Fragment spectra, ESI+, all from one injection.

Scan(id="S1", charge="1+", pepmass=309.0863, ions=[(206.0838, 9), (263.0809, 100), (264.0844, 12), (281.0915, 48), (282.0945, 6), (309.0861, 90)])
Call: Likely Flazin, O=C(O)c1cc2c([nH]c3ccccc32)c(-c2ccc(CO)o2)n1 (C17H12N2O4, [M+H]+). RT = 228 s.
Peaks: 263.0809 = C16H11N2O2+ (CH2O2 lost); 281.0915 = C16H13N2O3+ (CO lost); 309.0861 = C17H13N2O4+ precursor
Ranked candidates for C17H12N2O4 [M+H]+: 75% Flazin, O=C(O)c1cc2c([nH]c3ccccc32)c(-c2ccc(CO)o2)n1; 25% none of these

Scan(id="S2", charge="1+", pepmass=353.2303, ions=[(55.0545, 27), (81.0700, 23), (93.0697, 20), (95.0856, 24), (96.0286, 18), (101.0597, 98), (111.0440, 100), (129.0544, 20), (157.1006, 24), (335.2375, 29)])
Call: Ion formula probably C20H33O5+. This scan alone may not settle the call. RT = 235 s.
Peaks: 55.0545 = C4H7+; 81.0700 = C6H9+; 93.0697 = C7H9+; 95.0856 = C7H11+; 101.0597 = C5H9O2+; 111.0440 = C6H7O2+; 129.0544 = C6H9O3+; 157.1006 = C12H13+
Ranked candidates: 30% 6-keto-PGF1a, CCCCCC(O)C=CC1C(O)CC(O)C1CC(=O)CCCCC(=O)O as [M+H-H2O]+; 12% PGI2, CCCCCC(O)C=CC1C(O)CC2OC(=CCCCC(=O)O)CC21 as [M+H]+; 58% none of these

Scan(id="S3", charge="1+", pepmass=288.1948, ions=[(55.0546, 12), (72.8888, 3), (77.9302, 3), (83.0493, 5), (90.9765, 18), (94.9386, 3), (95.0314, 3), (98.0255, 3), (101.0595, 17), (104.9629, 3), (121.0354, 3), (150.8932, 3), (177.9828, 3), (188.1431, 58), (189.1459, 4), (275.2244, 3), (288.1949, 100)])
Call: Ion formula probably C18H26NO2+. This scan alone may not settle the call. RT = 233 s.
Peaks: 55.0546 = C4H7+; 83.0493 = C5H7O+; 101.0595 = C5H9O2+; 188.1431 = C13H18N+; 288.1949 = C18H26NO2+ precursor

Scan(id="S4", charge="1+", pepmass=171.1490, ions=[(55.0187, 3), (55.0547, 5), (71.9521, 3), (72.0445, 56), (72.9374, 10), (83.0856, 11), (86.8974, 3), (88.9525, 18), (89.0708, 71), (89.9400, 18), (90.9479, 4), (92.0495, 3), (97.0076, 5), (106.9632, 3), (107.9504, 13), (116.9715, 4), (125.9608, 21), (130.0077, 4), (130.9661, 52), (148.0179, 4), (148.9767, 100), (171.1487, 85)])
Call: Ion formula probably C9H19N2O+. RT = 222 s

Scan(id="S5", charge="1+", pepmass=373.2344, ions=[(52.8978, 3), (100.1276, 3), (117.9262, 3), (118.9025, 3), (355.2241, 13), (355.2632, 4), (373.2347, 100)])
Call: Ion formula probably C21H34NaO4+. RT = 230 s

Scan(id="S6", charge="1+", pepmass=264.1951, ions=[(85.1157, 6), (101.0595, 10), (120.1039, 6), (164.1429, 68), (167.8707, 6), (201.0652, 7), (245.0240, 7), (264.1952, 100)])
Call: Ion C16H26NO2+, likely [M+H]+ of C16H25NO2; structure open. RT = 218 s.
Peaks: 101.0595 = C5H9O2+; 164.1429 = C11H18N+; 264.1952 = C16H26NO2+ precursor

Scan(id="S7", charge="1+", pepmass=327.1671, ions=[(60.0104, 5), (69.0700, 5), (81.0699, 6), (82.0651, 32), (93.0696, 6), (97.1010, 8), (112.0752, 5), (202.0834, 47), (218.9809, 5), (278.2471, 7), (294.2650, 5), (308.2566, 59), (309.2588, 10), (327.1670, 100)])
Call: Ion C17H24N2NaO3+, likely [M+Na]+ of C17H24N2O3; structure open. This scan alone may not settle the call. RT = 236 s.
Peaks: 69.0700 = C5H9+; 81.0699 = C6H9+; 82.0651 = C5H8N+; 93.0696 = C7H9+; 97.1010 = C7H13+; 112.0752 = C6H10NO+; 202.0834 = C10H13NNaO2+; 327.1670 = C17H24N2NaO3+ precursor

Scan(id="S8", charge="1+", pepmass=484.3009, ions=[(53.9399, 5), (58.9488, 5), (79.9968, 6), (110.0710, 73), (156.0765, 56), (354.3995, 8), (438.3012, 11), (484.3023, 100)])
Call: Ion C24H42N3O7+, likely [M+H]+ of C24H41N3O7; structure open. Likely class: Carboxylic acids and derivatives. RT = 220 s.
Peaks: 110.0710 = C5H8N3+; 156.0765 = C6H10N3O2+; 484.3023 = C24H42N3O7+ precursor
Ranked candidates for C24H41N3O7 [M+H]+: 11% CC(CCCCCCCCCC(=O)NC(Cc1cnc[nH]1)C(=O)O)OC1OC(C)C(O)CC1O (in silico); 89% none of these

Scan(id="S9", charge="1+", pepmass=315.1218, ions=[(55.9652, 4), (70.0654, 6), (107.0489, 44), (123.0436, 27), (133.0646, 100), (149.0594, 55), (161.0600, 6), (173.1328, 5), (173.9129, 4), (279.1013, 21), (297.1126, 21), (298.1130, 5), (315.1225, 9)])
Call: Tentatively 6-Hydroxyenterolactone, O=C1OCC(Cc2cccc(O)c2)C1Cc1cc(O)ccc1O or a related isomer (C18H18O5, [M+H]+). Likely class: Furanoid lignans. RT = 214 s.
Peaks: 107.0489 = C7H7O+; 123.0436 = C7H7O2+; 133.0646 = C9H9O+; 149.0594 = C9H9O2+; 161.0600 = C10H9O2+; 279.1013 = C18H15O3+ (2 H2O lost); 297.1126 = C18H17O4+ (H2O lost); 315.1225 = C18H19O5+ precursor
Ranked candidates for C18H18O5 [M+H]+: 26% 5-Hydroxyenterolactone, O=C1OCC(Cc2cccc(O)c2)C1Cc1cc(O)cc(O)c1; 10% 4'-Hydroxyenterolactone, O=C1OCC(Cc2ccc(O)c(O)c2)C1Cc1cccc(O)c1; 8% 4-Hydroxyenterolactone, O=C1OCC(Cc2cccc(O)c2)C1Cc1ccc(O)c(O)c1; 4% 6'-Hydroxyenterolactone, O=C1OCC(Cc2cc(O)ccc2O)C1Cc1cccc(O)c1; 4% 6-Hydroxyenterolactone, O=C1OCC(Cc2cccc(O)c2)C1Cc1cc(O)ccc1O; 48% none of these

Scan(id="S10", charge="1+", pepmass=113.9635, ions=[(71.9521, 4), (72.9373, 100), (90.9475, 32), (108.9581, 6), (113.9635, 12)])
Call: Probably not a sample metabolite as such: iron adduct ion, FeC2H4NO+. RT = 218 s

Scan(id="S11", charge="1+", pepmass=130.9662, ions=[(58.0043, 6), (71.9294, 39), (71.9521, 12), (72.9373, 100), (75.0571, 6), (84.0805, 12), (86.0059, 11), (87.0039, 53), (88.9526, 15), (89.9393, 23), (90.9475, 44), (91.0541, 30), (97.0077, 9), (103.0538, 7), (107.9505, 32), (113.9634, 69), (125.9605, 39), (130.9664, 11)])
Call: Reads as inorganic or metal-containing ion. RT = 243 s

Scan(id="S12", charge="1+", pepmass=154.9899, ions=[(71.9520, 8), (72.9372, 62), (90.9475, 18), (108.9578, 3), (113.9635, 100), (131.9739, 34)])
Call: Reads as inorganic or metal-containing ion. RT = 226 s

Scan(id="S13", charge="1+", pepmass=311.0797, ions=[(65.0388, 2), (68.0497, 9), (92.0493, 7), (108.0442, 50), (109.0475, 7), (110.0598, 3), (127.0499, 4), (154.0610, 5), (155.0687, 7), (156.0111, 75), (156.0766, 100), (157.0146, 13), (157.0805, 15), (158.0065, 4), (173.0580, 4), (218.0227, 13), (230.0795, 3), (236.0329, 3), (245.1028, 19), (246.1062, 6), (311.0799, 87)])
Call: Likely Sulfadimethoxine, COc1cc(NS(=O)(=O)c2ccc(N)cc2)nc(OC)n1 (C12H14N4O4S, [M+H]+). Likely class: Benzene and substituted derivatives. RT = 218 s.
Peaks: 68.0497 = C4H6N+; 92.0493 = C6H6N+ from *c1ccc(N)cc1; 108.0442 = C6H6NO+; 154.0610 = C6H8N3O2+ from *Nc1cc(OC)nc(OC)n1; 156.0111 = C6H6NO2S+ from *S(=O)(=O)c1ccc(N)cc1; 156.0766 = C6H10N3O2+ from *Nc1cc(OC)nc(OC)n1; 218.0227 = C6H8N3O4S+ from *S(=O)(=O)Nc1cc(OC)nc(OC)n1; 245.1028 = C12H13N4O2+ (H2O2S lost); 311.0799 = C12H15N4O4S+ precursor
Ranked candidates for C12H14N4O4S [M+H]+: 79% Sulfadimethoxine, COc1cc(NS(=O)(=O)c2ccc(N)cc2)nc(OC)n1; 9% sulphamoprine, COc1cc(OC)nc(NS(=O)(=O)c2ccc(N)cc2)n1; 5% Sulfadoxine, COc1ncnc(NS(=O)(=O)c2ccc(N)cc2)c1OC; 7% none of these

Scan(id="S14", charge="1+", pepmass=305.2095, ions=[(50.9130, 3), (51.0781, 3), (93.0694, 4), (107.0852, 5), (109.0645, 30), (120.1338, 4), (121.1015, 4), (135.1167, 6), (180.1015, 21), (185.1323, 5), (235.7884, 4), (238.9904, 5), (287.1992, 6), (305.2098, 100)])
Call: Ion C19H29O3+, likely [M+H]+ of C19H28O3; structure open. RT = 235 s.
Peaks: 93.0694 = C7H9+; 107.0852 = C8H11+; 109.0645 = C7H9O+; 121.1015 = C9H13+; 135.1167 = C10H15+; 185.1323 = C14H17+; 287.1992 = C19H27O2+ (H2O lost); 305.2098 = C19H29O3+ precursor
Ranked candidates for C19H28O3 [M+H]+: 7% CC12CCC(=O)C=C1CCC1C2CCC2(C)C1CCC2(O)O; 5% CC1=CC(=O)CC2C1(C)CCC1CC(CC(=O)O)CCC12C; 3% CC12CCC3C(CCC4=CC(=O)CCC43C)C1C(O)(O)CC2; 85% none of these

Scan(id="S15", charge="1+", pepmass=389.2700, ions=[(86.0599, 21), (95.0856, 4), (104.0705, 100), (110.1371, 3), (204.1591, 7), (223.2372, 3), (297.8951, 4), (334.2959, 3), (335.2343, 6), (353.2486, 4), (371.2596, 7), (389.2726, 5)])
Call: Small ions: 104.0705 C4H10NO2+, 86.0599 C4H8NO+. Formula: undetermined. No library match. RT = 220 s

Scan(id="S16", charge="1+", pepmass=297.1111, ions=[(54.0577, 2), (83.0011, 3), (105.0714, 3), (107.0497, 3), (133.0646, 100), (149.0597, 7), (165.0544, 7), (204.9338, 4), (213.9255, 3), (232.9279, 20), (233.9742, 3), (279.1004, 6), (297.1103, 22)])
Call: Ion formula C18H17O4+; adduct and structure open. RT = 216 s.
Peaks: 133.0646 = C9H9O+; 149.0597 = C9H9O2+; 165.0544 = C9H9O3+; 279.1004 = C18H15O3+ (H2O lost); 297.1103 = C18H17O4+ precursor
Ranked candidates for C18H18O5 [M+H-H2O]+: 24% 4-Hydroxyenterolactone, O=C1OCC(Cc2cccc(O)c2)C1Cc1ccc(O)c(O)c1; 20% 5-Hydroxyenterolactone, O=C1OCC(Cc2cccc(O)c2)C1Cc1cc(O)cc(O)c1; 9% 6-Hydroxyenterolactone, O=C1OCC(Cc2cccc(O)c2)C1Cc1cc(O)ccc1O; 4% 2-Hydroxyenterolactone, O=C1OCC(Cc2cccc(O)c2)C1Cc1cccc(O)c1O; 43% none of these

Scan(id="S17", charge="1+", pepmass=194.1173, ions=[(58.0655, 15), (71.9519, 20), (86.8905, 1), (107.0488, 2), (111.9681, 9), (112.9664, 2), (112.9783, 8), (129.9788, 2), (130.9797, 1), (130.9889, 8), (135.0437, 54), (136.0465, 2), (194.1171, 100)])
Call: Ion C11H16NO2+, likely [M]+ of C11H16NO2; structure open. RT = 219 s.
Peaks: 58.0655 = C3H8N+; 135.0437 = C8H7O2+ (C3H9N lost); 194.1171 = C11H16NO2+ precursor
Ranked candidates for C11H16NO2 [M]+: 48% (4-carboxyphenyl)methyl-trimethylazanium, C[N+](C)(C)Cc1ccc(C(=O)O)cc1; 3% (3-carboxyphenyl)methyl-trimethylazanium, C[N+](C)(C)Cc1cccc(C(=O)O)c1; 49% none of these

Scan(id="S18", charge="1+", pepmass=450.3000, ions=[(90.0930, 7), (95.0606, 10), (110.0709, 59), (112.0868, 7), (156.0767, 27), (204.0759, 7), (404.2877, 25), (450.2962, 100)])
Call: Small ions: 156.0767 C6H10N3O2+, 112.0868 C5H10N3+, 110.0709 C5H8N3+, 95.0606 C5H7N2+. Formula: undetermined. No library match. RT = 235 s

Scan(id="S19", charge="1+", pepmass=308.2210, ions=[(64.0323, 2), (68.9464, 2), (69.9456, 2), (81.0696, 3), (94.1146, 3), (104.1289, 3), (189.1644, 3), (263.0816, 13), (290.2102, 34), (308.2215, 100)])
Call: Ion formula probably C18H30NO3+. RT = 238 s.
Peaks: 81.0696 = C6H9+; 189.1644 = C14H21+; 290.2102 = C18H28NO2+ (H2O lost); 308.2215 = C18H30NO3+ precursor
Ranked candidates for C18H29NO3 [M+H]+: 16% O=C(O)CC1(CN2CC3(CCCCC3)CC2=O)CCCCC1; 84% none of these

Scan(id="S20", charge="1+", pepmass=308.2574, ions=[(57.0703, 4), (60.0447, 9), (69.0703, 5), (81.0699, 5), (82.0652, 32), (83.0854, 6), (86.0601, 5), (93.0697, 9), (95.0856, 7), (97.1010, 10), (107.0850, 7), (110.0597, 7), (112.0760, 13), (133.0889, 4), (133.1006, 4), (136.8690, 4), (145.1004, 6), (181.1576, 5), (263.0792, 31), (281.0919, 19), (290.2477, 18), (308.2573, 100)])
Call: Mass differences fit H2O to 290.2477. Small ions: 133.1006 C10H13+, 112.0760 C6H10NO+, 110.0597 C6H8NO+, 107.0850 C8H11+, 97.1010 C7H13+, 95.0856 C7H11+, 93.0697 C7H9+, 86.0601 C4H8NO+, 83.0854 C6H11+, 82.0652 C5H8N+, 81.0699 C6H9+, 69.0703 C5H9+, 60.0447 C2H6NO+, 57.0703 C4H9+. Formula: undetermined. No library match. RT = 234 s

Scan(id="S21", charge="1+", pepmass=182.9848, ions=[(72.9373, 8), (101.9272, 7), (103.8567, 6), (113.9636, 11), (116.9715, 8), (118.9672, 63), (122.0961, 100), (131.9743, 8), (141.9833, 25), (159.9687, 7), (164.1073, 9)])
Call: Reads as inorganic or metal-containing ion. This scan alone may not settle the call. RT = 244 s

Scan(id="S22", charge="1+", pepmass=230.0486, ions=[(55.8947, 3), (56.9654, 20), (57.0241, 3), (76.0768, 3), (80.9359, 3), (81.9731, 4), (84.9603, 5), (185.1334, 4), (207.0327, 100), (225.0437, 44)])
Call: Reads as siloxane background ion. RT = 220 s

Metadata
Species: Rattus
Acquired on: Q Exactive
Preparation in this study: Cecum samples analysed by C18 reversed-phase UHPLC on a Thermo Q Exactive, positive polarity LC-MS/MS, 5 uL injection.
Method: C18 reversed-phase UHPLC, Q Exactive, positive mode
Material: cecum
Data set: SEED - Rat Cecum
